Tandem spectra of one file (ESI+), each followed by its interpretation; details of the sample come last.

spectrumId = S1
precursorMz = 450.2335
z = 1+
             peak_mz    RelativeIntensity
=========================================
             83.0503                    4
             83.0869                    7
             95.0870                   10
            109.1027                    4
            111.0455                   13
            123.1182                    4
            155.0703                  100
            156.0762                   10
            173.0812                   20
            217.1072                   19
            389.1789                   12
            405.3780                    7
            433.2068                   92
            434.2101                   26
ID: Losses from the precursor: NH3 to 433.2068. Tentative composition C20H36NO10+. Another ion of the same compound would help confirm this. (p = 0.55). Retention 6.2 min.

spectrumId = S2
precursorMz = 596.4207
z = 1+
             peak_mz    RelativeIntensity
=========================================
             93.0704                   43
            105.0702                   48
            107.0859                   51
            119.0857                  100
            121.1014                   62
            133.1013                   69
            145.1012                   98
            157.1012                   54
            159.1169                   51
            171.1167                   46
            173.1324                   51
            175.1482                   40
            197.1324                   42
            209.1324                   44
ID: By mass alone: 145.1012 C11H13+, 133.1013 C10H13+, 119.0857 C9H11+. Retention 6.2 min.

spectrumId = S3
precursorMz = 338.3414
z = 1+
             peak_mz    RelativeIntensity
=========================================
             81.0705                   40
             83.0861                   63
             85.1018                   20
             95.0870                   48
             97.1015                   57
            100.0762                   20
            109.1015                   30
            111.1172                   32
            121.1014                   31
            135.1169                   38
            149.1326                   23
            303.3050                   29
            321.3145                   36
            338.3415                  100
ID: Losses from the precursor: NH3 to 321.3145, H2O + NH3 to 303.3050. Assigned ions: 135.1169 C10H15+, 97.1015 C7H13+, 83.0861 C6H11+, 81.0705 C6H9+. C22H44NO+; most likely C22H43NO as [M+H]+. No structure assigned. (p = 0.97). Retention 6.2 min.

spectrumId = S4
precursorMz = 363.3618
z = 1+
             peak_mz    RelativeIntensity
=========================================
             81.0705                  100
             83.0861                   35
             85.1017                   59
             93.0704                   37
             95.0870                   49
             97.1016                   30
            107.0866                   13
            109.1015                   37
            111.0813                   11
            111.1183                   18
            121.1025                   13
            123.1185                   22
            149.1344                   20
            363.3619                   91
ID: Peaks explained: 85.1017 C6H13+, 81.0705 C6H9+. The ion is C25H47O+. (p = 0.99). Retention 6.2 min.

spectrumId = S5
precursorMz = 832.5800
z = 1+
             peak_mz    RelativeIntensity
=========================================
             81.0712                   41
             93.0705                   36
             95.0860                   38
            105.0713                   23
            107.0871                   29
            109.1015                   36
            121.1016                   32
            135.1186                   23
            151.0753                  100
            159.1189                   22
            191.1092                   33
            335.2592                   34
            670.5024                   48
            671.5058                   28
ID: By mass alone: 109.1015 C8H13+, 95.0860 C7H11+, 93.0705 C7H9+. Retention 6.3 min.

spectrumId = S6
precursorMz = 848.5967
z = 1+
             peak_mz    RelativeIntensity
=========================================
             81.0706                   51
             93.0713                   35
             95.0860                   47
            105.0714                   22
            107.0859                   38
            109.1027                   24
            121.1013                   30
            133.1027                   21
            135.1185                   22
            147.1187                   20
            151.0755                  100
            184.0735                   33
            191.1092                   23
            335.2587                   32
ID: By mass alone: 107.0859 C8H11+, 95.0860 C7H11+, 81.0706 C6H9+. Retention 6.3 min.

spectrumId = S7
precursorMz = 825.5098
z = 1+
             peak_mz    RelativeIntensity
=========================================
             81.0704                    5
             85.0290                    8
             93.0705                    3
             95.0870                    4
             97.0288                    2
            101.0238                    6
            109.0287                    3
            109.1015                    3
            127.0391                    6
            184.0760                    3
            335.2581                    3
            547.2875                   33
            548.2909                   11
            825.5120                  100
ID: By mass alone: 127.0391 C6H7O3+, 101.0238 C4H5O3+, 85.0290 C4H5O2+. Retention 6.3 min.

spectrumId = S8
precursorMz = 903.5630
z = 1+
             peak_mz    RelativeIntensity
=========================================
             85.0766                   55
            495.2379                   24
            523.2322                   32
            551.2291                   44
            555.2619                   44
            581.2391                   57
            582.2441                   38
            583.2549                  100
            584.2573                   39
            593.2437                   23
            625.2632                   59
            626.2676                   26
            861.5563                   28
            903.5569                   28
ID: Losses from the precursor: C2H2O to 861.5563. By mass alone: 85.0766 C4H9N2+. Retention 6.3 min.

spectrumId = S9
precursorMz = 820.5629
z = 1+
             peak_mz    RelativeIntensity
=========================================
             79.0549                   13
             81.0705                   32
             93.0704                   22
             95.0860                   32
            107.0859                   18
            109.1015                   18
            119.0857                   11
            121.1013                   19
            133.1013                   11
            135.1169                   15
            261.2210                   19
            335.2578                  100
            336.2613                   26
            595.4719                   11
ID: By mass alone: 95.0860 C7H11+, 93.0704 C7H9+, 81.0705 C6H9+. Retention 6.3 min.

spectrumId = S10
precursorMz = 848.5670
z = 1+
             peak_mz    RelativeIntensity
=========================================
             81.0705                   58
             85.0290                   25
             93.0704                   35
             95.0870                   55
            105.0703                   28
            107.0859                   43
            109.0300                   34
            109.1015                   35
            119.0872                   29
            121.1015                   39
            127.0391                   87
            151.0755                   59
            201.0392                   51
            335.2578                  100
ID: By mass alone: 127.0391 C6H7O3+, 107.0859 C8H11+, 81.0705 C6H9+. Retention 6.3 min.

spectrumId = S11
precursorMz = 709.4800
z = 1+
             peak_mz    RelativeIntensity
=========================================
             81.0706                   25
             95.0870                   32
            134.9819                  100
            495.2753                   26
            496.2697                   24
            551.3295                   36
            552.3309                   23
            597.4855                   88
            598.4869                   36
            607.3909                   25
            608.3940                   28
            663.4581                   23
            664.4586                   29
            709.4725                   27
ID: C38H71NaO8P+; most likely C38H71O8P as [M+Na]+. No structure assigned. Retention 6.4 min.

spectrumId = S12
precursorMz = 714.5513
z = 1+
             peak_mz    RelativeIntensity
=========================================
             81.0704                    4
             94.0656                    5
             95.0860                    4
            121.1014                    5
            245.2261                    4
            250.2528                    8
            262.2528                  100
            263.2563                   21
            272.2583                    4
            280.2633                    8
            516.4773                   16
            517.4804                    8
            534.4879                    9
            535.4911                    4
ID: A weak lead: HexCer 34:2;O3, C40H75NO9, [M+H]+. (p = 0.52). Retention 6.4 min.

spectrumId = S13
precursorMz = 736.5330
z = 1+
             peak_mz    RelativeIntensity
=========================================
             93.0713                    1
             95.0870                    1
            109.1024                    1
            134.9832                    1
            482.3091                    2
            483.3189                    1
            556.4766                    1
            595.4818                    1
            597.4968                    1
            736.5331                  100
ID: C40H75NNaO9+; most likely C40H75NO9 as [M+Na]+. No structure assigned. A better scan would help confirm this. (p = 0.86). Retention 6.4 min.

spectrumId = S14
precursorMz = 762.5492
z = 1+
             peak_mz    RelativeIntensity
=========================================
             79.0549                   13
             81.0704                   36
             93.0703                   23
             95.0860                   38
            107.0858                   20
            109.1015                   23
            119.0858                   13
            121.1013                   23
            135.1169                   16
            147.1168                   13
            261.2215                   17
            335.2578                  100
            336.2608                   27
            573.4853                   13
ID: By mass alone: 109.1015 C8H13+, 95.0860 C7H11+, 81.0704 C6H9+. Retention 6.4 min.

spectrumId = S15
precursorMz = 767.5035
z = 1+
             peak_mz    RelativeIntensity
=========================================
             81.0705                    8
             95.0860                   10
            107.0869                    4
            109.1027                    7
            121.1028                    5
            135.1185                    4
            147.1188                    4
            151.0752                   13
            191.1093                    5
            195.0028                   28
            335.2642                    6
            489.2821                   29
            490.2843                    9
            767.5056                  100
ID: By mass alone: 95.0860 C7H11+, 81.0705 C6H9+. Retention 6.4 min.

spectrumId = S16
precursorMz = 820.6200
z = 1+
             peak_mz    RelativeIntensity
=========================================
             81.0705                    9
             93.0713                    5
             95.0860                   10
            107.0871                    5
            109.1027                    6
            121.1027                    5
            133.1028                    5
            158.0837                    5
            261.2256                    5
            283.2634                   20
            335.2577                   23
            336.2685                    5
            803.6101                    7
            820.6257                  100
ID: Tentative composition C48H87NO7P+. A better scan would help confirm this. (p = 0.76). Retention 6.4 min.

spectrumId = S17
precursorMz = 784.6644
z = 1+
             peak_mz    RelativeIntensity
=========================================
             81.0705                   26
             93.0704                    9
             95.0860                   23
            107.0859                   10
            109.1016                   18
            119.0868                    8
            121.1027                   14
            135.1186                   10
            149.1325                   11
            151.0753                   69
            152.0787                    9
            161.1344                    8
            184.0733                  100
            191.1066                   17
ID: By mass alone: 109.1016 C8H13+, 95.0860 C7H11+, 81.0705 C6H9+. Retention 6.5 min.

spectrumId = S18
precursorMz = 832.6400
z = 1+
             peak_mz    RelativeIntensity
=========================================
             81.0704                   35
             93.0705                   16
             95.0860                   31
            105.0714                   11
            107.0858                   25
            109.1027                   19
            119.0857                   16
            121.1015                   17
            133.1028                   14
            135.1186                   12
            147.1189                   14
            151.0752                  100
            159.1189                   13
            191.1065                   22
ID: By mass alone: 107.0858 C8H11+, 95.0860 C7H11+, 81.0704 C6H9+. Retention 6.5 min.

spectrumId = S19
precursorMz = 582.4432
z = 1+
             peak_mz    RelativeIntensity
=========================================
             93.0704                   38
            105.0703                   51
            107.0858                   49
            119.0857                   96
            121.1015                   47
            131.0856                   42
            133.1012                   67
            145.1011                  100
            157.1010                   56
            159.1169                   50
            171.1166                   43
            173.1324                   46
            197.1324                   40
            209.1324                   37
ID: By mass alone: 145.1011 C11H13+, 133.1012 C10H13+, 119.0857 C9H11+. Ranked ion formulas (unconfirmed): C37H61NO2P+ (score 0.11, explains 96%). Retention 6.5 min.

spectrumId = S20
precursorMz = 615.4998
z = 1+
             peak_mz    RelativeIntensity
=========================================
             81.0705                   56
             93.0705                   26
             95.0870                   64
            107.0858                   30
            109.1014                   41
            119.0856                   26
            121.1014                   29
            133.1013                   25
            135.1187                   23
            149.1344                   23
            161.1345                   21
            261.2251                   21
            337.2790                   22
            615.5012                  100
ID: The ion is C39H67O5+. A better scan would help confirm this. Retention 6.5 min.

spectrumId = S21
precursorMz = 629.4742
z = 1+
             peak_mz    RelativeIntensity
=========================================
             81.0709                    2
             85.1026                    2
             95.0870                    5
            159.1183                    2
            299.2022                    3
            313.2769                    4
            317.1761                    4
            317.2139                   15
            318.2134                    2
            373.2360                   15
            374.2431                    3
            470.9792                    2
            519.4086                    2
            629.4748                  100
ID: Fragment formulas: 373.2360 C21H34NaO4+, 317.1761 C19H25O4+, 299.2022 C20H27O2+. The ion is C37H66NaO6+. Retention 6.5 min.

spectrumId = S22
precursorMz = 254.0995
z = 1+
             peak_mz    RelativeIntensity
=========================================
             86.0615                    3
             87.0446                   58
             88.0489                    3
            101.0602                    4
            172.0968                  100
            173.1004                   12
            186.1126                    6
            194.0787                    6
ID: Tentatively 2-[acetyl(2-acetyloxyethyl)amino]ethyl acetate, CC(=O)OCCN(CCOC(C)=O)C(C)=O (C10H17NO5, [M+Na]+). (p = 0.65). Retention 6.5 min.
Candidates for C10H17NO5 [M+Na]+, with the chance of each: 2-[acetyl(2-acetyloxyethyl)amino]ethyl acetate, CC(=O)OCCN(CCOC(C)=O)C(C)=O, p=0.65 | something else, p=0.35

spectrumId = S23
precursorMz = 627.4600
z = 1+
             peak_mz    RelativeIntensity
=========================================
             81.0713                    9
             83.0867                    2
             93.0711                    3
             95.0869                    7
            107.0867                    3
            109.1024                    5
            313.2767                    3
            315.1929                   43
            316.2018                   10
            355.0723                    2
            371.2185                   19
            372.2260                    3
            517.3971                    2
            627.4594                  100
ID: C37H64NaO6+; most likely C37H64O6 as [M+Na]+. No structure assigned. A better scan would help confirm this. (p = 0.75). Retention 6.6 min.

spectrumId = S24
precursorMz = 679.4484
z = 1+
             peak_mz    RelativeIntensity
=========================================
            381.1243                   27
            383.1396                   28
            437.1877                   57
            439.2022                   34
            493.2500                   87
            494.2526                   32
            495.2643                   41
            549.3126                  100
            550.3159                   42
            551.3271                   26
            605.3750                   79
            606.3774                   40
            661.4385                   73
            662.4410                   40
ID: Losses from the precursor: H2O to 661.4385. C42H64O5P+; most likely C42H63O5P as [M+H]+. No structure assigned. A better scan would help confirm this. (p = 0.70). Retention 6.6 min.

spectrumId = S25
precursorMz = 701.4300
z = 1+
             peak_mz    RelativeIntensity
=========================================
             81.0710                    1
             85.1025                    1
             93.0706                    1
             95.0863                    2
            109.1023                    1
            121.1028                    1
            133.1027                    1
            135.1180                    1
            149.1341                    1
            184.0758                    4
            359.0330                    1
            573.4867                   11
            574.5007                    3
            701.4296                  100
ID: By mass alone: 95.0863 C7H11+, 93.0706 C7H9+. Retention 6.6 min.

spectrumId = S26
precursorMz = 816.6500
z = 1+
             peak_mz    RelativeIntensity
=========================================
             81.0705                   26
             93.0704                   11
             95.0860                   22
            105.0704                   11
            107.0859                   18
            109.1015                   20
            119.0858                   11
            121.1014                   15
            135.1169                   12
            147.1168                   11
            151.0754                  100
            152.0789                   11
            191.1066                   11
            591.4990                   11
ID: By mass alone: 109.1015 C8H13+, 95.0860 C7H11+, 81.0705 C6H9+. Retention 6.6 min.

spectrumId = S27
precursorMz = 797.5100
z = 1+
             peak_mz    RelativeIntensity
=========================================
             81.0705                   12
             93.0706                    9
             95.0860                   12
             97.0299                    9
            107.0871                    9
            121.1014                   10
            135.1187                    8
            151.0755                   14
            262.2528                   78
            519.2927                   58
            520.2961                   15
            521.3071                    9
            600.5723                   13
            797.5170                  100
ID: By mass alone: 121.1014 C9H13+, 95.0860 C7H11+, 81.0705 C6H9+. Retention 6.6 min.

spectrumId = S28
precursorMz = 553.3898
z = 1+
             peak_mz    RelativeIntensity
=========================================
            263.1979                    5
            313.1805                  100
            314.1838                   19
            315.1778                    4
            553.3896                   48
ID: C30H58NaO5S+; most likely C30H58O5S as [M+Na]+. No structure assigned. (p = 0.71). Retention 6.6 min.
Candidates for C30H58O5S [M+Na]+, with the chance of each: Didodecyl 3,3'-sulphinylbispropionate, CCCCCCCCCCCCOC(=O)CC[S+]([O-])CCC(=O)OCCCCCCCCCCCC, p=0.37 | something else, p=0.63

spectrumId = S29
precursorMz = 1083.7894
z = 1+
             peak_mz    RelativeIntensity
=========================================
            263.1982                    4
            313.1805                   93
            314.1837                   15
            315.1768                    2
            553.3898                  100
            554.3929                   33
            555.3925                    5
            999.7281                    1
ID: Tentative composition C60H116NaO10S2+. Another ion of the same compound would help confirm this. Some main peaks are unassigned, so the spectrum may be mixed. Retention 6.6 min.

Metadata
Organism or sample type: Zea mays
Mass spectrometer: Q-Exactive
Sample: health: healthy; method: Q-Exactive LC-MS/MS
Data set: 3D-Maize I
MassIVE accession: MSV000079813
